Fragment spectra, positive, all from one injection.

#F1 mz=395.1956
dominant (> 50 %):
359.2175 [C20H32NaO4+]
major (15–50 %):
235.1300, 360.2237, 361.2317
minor (4–15 %):
95.0863 [C7H11+], 110.9738, 125.0650, 139.0344, 161.0515, 165.0567, 178.1586, 192.1053, 228.1202, 243.1344 [C14H20NaO2+], 249.1486, 255.1435, 256.1109, 261.0813, 265.1491, 279.0931, 289.1797, 307.1455, 315.2128, 317.2091, 328.2317, 330.1673, 333.1612, 349.1515 [C18H27ClNaO3+]
Tentative composition C20H33ClNaO4+. It comes off at 5.6 min.

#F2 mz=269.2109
dominant (> 50 %):
155.1068 [C9H15O2+], 251.2003 [C16H27O2+]
major (15–50 %):
125.0958 [C8H13O+], 141.1268 [C9H17O+], 205.1943 [C15H25+], 223.2054 [C15H27O+], 229.0319
minor (4–15 %):
91.0605, 113.0993, 117.0857, 123.0610, 135.1174 [C10H15+], 136.1210, 137.1353, 139.1141, 156.1134, 157.0105, 164.9953, 169.1194, 171.1178 [C13H15+], 209.0854, 215.1722, 217.2017, 233.1900 [C16H25O+], 245.0435, 249.0823, 252.2020, 269.2070
Tentative composition C16H29O3+. It comes off at 5.7 min.

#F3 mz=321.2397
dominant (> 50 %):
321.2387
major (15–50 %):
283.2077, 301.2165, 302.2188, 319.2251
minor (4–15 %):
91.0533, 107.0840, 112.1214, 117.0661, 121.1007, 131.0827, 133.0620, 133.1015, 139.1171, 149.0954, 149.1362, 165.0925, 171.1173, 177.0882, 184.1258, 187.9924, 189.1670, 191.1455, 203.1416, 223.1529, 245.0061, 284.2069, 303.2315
Tentative composition C20H33O3+. It comes off at 6.7 min.

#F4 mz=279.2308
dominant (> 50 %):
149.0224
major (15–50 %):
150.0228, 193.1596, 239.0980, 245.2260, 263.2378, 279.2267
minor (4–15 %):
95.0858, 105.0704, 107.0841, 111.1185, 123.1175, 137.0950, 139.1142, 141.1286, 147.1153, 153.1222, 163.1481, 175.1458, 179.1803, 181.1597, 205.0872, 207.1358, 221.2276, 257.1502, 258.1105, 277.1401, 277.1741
Tentative composition C18H31O2+. This scan alone may not settle the call. It comes off at 6.8 min.

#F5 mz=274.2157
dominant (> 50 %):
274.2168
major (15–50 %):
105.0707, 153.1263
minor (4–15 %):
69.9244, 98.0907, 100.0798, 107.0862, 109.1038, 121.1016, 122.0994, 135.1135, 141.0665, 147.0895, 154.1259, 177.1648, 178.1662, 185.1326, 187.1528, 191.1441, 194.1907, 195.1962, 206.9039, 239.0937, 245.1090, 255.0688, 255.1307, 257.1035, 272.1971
Tentative composition C18H28NO+. It comes off at 6.8 min.

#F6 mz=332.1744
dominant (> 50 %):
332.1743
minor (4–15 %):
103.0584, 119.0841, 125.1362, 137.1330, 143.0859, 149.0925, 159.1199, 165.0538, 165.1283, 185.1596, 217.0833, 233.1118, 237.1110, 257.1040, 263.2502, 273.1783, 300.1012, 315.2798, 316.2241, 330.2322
Tentative composition C18H28ClNNaO+. Another ion of the same compound would help confirm this. It comes off at 6.8 min.

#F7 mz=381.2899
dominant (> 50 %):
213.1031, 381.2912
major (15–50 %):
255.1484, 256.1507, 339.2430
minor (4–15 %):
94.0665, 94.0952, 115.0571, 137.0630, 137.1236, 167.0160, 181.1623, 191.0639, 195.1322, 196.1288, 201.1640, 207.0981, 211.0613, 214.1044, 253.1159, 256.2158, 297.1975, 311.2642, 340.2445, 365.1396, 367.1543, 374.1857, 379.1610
Tentative composition C25H37N2O+. It comes off at 7.2 min.

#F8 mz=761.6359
dominant (> 50 %):
392.3121
major (15–50 %):
262.1780, 393.3173
minor (4–15 %):
108.0433, 178.1149, 197.0637, 220.1699 [C14H22NO+], 221.1750 [C11H25O4+], 250.1724, 263.1821, 290.2127 [C18H28NO2+], 368.1885, 374.3045, 375.3040, 391.2424, 391.2957, 693.4726, 759.5285
Tentative composition C44H86N2NaO6+. It comes off at 7.8 min.

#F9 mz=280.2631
dominant (> 50 %):
280.2635 [precursor]
minor (4–15 %):
198.2204 [C13H28N+]
trace (≤ 4 %):
95.0902, 112.0709, 121.0994 [C9H13+], 123.1170 [C9H15+], 124.0366, 137.1307 [C10H17+], 143.1074, 175.1060, 185.9323, 187.1556, 195.1351, 196.2020, 201.0992, 209.0451, 219.2088 [C16H27+], 238.9351, 239.2705, 241.1572, 242.1639, 246.2352, 253.9051, 259.1553, 261.1874, 261.2260, 264.1842, 265.1491
Tentative composition C18H34NO+. It comes off at 7.9 min.

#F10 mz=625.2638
dominant (> 50 %):
625.2660 [precursor]
major (15–50 %):
226.9472
minor (4–15 %):
129.9825, 132.0556 [C7H6N3+], 147.1136 [C6H15N2O2+], 183.1556, 279.1883, 288.9211, 305.6711, 319.0229, 367.0745, 418.8661, 421.8777, 424.9026, 451.2199, 452.2183, 453.3047, 466.2257, 471.2013, 473.2600, 493.2627, 504.2532, 521.2607, 538.2480, 566.2437, 588.4574, 607.2562 [C35H35N4O6+], 623.2476
Likely formula C35H36N4O7 ([M+H]+, ion C35H37N4O7+). This scan alone may not settle the call. It comes off at 8.5 min.

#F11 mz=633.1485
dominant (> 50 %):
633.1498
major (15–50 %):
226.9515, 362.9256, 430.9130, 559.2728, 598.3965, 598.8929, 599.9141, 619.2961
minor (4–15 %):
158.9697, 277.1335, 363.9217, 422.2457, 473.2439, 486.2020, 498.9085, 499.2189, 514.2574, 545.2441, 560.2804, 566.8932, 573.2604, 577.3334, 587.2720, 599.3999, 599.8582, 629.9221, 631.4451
Tentative composition C27H30NaO16+. This scan alone may not settle the call. Some main peaks are unassigned, so the spectrum may be mixed. It comes off at 9.7 min.

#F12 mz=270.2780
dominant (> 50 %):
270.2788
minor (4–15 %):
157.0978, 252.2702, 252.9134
Tentative composition C17H36NO+. This scan alone may not settle the call. It comes off at 9.8 min.

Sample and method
Sample origin: Cyanobacteria
Mass spectrometer: maXis
Preparation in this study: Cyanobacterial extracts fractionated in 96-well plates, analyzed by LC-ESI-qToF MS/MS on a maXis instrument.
Method: LC-ESI-qToF MS/MS, maXis
Dataset: Cyanobacteria
Repository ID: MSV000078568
